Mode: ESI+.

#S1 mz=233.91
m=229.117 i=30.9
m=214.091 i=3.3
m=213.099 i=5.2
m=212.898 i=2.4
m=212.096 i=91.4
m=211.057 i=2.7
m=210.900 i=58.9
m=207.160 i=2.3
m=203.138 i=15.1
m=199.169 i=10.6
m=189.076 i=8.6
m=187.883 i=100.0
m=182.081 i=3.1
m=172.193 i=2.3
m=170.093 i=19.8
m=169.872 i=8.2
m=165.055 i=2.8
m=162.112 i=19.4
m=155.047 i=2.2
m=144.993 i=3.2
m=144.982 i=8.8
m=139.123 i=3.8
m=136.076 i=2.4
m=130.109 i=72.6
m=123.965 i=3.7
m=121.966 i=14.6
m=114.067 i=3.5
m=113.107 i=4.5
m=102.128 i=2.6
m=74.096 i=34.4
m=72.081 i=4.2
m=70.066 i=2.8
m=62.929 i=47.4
Reads as inorganic or metal-containing ion. A better scan would help confirm this. (p = 0.78). RT = 11.4 min

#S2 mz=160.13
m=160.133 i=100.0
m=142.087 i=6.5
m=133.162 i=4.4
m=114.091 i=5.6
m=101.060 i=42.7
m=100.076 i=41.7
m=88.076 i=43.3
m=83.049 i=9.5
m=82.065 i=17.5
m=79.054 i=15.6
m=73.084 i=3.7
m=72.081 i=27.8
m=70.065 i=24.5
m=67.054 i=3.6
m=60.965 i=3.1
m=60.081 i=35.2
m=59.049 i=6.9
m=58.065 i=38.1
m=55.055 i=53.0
Small ions: 114.091 C6H12NO+, 88.076 C4H10NO+. RT = 11.4 min

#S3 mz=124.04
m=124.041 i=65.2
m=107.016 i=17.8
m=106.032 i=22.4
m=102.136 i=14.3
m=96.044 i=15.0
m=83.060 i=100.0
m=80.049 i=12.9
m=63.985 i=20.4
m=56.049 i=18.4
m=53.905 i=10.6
Small ions: 96.044 C5H6NO+, 80.049 C5H6N+. RT = 11.4 min

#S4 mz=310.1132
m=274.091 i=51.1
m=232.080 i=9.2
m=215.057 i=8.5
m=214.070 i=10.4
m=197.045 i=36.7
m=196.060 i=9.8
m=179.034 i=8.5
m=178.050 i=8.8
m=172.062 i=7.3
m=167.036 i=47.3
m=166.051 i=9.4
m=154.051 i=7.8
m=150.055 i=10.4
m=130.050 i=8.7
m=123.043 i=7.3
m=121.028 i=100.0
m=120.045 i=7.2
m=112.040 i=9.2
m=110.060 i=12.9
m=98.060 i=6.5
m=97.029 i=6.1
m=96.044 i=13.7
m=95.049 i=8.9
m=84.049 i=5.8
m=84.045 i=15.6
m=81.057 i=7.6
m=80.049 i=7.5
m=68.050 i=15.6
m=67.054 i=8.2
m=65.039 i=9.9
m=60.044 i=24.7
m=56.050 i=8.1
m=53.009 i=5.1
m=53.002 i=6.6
Small ions: 110.060 C6H8NO+, 98.060 C5H8NO+, 97.029 C5H5O2+, 96.044 C5H6NO+, 95.049 C6H7O+, 84.045 C4H6NO+, 80.049 C5H6N+, 68.050 C4H6N+, 67.054 C5H7+, 65.039 C5H5+, 60.044 C2H6NO+, 56.050 C3H6N+. Commonly read as 84.045 (glutamate or glutamine fragment), though other structures fit. RT = 11.4 min

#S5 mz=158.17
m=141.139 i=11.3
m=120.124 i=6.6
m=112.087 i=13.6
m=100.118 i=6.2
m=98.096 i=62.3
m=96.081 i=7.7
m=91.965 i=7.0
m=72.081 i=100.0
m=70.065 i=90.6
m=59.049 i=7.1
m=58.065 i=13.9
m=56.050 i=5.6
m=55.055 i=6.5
Unassigned. RT = 11.4 min

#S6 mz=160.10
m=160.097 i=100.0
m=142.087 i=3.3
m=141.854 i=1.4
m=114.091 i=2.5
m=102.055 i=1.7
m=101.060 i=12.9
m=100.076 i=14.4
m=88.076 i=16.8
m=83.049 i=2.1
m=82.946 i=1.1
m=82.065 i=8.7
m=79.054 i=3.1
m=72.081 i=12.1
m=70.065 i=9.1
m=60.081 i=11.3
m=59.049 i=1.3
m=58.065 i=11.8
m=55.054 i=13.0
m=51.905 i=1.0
Unknown. RT = 11.4 min

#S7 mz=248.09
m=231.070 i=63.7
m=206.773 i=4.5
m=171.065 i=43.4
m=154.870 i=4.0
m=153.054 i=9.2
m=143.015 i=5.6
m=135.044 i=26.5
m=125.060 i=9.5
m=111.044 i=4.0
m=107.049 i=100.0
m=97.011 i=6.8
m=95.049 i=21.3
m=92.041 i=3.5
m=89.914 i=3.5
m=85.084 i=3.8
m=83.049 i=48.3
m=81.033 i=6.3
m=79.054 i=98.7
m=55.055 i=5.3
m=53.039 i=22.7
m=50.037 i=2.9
Small ions: 153.054 C8H9O3+, 125.060 C7H9O2+, 107.049 C7H7O+, 95.049 C6H7O+, 83.049 C5H7O+, 81.033 C5H5O+, 79.054 C6H7+, 53.039 C4H5+. RT = 11.4 min

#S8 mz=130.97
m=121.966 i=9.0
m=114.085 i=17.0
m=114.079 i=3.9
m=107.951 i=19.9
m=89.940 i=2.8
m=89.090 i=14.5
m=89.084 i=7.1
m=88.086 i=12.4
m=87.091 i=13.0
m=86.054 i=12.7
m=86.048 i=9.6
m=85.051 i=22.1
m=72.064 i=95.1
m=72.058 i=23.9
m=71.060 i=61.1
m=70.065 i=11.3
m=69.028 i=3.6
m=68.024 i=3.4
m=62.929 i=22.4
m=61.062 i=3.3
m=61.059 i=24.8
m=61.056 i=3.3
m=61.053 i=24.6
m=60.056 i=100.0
Reads as inorganic or metal-containing ion. A better scan would help confirm this. (p = 0.78). RT = 11.4 min

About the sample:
Organism: Homo sapiens
MS platform: Q Exactive
Preparation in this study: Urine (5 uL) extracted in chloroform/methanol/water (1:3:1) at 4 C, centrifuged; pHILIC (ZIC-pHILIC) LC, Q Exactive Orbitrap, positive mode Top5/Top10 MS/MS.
Smoking: NonSmoker
Extract: chloroform/methanol/water (1:3:1)
Clinical group: resistant hypertension patients
Material: urine
Method: pHILIC, Q Exactive, positive mode MS/MS
Dataset: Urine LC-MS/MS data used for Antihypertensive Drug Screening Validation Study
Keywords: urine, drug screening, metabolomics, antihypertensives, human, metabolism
